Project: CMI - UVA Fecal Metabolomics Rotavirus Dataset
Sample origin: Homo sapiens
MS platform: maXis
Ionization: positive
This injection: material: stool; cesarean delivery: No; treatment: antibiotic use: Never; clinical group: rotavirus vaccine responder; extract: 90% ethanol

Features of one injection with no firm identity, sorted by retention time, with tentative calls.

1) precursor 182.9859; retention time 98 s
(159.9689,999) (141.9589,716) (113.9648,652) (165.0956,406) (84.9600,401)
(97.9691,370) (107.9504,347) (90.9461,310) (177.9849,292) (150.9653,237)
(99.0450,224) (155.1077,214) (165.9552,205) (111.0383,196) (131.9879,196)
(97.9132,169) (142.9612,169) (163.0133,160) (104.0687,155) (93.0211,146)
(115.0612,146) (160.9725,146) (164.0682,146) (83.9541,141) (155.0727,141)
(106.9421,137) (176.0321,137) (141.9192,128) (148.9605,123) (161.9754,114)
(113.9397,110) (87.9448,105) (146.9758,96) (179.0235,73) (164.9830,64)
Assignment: Likely inorganic or metal-containing ion. This scan alone may not settle the call.

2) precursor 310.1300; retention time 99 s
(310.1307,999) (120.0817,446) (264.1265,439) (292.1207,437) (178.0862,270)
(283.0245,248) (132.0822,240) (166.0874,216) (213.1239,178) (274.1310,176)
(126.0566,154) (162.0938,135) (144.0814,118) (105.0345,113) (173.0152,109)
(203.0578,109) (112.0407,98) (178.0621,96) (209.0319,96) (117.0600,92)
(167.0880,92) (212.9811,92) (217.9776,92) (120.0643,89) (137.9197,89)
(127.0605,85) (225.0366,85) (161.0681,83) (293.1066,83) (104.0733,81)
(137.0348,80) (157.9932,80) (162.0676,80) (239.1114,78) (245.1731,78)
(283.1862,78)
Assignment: Tentative composition C15H20NO6+.

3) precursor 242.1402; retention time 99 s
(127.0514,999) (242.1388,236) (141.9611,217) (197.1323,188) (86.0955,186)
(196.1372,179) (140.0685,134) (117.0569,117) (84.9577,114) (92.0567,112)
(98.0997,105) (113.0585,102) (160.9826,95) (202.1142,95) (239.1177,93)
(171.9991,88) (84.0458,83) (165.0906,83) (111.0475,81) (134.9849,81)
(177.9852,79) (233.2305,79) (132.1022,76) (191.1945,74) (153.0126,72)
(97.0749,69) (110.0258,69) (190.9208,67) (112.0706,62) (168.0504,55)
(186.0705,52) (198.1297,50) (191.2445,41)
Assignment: Tentative composition C12H20NO4+. Some main peaks are unassigned, so the spectrum may be mixed.

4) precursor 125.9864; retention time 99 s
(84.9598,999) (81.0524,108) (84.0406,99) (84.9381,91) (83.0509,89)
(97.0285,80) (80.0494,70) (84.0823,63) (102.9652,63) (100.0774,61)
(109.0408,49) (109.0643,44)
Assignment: Likely inorganic or metal-containing ion.

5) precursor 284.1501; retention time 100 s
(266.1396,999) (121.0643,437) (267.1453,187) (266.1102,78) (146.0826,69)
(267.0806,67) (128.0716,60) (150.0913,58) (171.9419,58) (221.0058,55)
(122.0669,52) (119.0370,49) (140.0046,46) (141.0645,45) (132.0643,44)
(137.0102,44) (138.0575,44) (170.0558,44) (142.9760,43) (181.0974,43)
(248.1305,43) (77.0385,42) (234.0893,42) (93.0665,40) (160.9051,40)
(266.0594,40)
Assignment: Likely formula C14H21NO5 ([M+H]+, ion C14H22NO5+).
Annotated peaks: m/z 266.1396 C14H20NO4+ | m/z 248.1305 C14H18NO3+ | m/z 150.0913 C9H12NO+ | m/z 146.0826 C6H12NO3+ | m/z 128.0716 C6H10NO2+ | m/z 121.0643 C8H9O+ | m/z 77.0385 C6H5+

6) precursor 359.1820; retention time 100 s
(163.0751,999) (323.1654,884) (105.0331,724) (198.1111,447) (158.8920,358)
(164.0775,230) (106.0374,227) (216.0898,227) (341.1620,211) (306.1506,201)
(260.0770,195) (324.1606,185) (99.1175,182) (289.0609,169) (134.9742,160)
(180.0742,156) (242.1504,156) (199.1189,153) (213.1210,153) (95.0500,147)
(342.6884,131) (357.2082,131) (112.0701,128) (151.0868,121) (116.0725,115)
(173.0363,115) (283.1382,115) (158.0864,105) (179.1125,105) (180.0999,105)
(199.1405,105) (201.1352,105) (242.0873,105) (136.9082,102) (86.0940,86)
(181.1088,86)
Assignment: Small ions: 99.1175 C7H15+, 95.0500 C6H7O+.

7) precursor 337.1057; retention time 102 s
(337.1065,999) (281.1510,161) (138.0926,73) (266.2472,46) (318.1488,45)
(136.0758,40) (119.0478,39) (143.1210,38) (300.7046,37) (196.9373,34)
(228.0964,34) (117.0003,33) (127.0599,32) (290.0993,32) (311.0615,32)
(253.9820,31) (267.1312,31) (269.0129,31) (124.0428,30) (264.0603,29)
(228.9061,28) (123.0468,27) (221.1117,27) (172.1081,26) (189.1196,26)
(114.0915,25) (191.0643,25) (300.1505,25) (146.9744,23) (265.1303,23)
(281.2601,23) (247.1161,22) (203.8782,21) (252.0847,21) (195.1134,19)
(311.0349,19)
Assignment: The ion is C18H18NaO5+. Another ion of the same compound would help confirm this.

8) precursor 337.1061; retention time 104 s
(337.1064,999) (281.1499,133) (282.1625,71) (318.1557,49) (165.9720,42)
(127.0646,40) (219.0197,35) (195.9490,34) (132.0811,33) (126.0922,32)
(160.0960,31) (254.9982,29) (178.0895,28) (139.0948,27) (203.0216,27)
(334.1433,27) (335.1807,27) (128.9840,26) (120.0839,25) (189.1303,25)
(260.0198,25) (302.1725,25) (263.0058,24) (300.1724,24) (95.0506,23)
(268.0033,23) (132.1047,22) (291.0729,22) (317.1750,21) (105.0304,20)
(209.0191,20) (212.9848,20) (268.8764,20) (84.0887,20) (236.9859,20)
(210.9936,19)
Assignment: Tentative composition C18H18NaO5+. Another ion of the same compound would help confirm this.

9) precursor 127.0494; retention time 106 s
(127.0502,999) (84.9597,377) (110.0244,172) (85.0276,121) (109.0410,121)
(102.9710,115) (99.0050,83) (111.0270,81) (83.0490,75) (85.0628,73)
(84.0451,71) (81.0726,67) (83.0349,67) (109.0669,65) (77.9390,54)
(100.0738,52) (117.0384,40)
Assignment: Small ions: 110.0244 C5H4NO2+, 84.0451 C4H6NO+. Commonly read as 84.0451 (glutamate or glutamine fragment), though other structures fit.

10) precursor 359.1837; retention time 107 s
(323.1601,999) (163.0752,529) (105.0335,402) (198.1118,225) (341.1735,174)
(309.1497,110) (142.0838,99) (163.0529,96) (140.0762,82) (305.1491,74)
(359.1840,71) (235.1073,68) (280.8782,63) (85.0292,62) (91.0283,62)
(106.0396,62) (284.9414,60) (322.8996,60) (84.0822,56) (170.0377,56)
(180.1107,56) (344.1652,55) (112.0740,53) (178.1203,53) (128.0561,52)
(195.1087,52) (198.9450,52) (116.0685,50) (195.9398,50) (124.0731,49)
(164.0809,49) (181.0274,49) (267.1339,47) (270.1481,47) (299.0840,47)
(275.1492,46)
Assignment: Mass differences fit H2O to 341.1735, 2 H2O to 323.1601. Small ions: 85.0292 C4H5O2+.

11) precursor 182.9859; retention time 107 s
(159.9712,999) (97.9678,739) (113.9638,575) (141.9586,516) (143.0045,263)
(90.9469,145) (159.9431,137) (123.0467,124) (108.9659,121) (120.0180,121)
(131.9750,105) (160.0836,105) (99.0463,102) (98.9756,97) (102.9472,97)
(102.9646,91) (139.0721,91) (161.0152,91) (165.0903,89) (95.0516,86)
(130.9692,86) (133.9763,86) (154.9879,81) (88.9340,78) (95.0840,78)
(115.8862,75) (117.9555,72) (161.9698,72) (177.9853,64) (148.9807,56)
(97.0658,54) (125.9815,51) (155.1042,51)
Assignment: Likely inorganic or metal-containing ion. This scan alone may not settle the call.

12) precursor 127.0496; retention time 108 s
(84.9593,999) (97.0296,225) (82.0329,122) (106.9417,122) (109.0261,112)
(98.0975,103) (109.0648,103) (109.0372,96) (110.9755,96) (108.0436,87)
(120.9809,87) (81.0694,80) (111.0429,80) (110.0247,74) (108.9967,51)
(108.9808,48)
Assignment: Small ions: 110.0247 C5H4NO2+, 97.0296 C5H5O2+.

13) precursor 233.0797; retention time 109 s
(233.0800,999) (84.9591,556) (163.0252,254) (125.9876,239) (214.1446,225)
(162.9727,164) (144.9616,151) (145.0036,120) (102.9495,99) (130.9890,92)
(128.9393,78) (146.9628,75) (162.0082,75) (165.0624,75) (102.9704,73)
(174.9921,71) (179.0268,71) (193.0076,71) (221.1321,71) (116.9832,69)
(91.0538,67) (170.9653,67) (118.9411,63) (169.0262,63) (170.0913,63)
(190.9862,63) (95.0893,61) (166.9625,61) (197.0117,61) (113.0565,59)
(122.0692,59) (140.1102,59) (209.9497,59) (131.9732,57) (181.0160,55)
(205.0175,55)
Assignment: Tentative composition C11H14NaO4+. This scan alone may not settle the call. Some main peaks are unassigned, so the spectrum may be mixed.

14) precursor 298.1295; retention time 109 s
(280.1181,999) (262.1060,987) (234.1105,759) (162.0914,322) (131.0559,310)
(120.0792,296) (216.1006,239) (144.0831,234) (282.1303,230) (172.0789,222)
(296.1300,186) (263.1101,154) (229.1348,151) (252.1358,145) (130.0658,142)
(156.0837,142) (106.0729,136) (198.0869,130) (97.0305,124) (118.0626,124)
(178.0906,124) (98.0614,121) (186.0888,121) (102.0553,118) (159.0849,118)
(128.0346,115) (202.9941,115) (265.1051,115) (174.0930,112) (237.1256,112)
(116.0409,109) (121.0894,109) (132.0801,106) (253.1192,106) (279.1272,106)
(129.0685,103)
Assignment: Likely formula C14H19NO6 ([M+H]+, ion C14H20NO6+).
Annotated peaks: m/z 280.1181 C14H18NO5+ | m/z 262.1060 C14H16NO4+ | m/z 174.0930 C11H12NO+ | m/z 162.0914 C10H12NO+ | m/z 132.0801 C9H10N+ | m/z 130.0658 C9H8N+ | m/z 128.0346 C5H6NO3+ | m/z 121.0894 C8H11N+• | m/z 102.0553 C4H8NO2+ | m/z 98.0614 C5H8NO+

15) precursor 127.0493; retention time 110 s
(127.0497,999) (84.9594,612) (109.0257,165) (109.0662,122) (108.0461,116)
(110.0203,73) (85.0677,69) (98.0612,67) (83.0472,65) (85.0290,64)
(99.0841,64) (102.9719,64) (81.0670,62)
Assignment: Small ions: 85.0290 C4H5O2+.

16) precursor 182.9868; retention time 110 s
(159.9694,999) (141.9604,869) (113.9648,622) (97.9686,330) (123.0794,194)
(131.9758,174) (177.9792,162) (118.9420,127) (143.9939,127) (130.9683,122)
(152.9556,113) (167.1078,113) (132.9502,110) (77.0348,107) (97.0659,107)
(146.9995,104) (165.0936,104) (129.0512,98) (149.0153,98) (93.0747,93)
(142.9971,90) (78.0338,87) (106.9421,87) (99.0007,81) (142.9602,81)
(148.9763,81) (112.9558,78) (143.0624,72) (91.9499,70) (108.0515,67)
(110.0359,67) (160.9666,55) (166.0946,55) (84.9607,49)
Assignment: Likely inorganic or metal-containing ion.
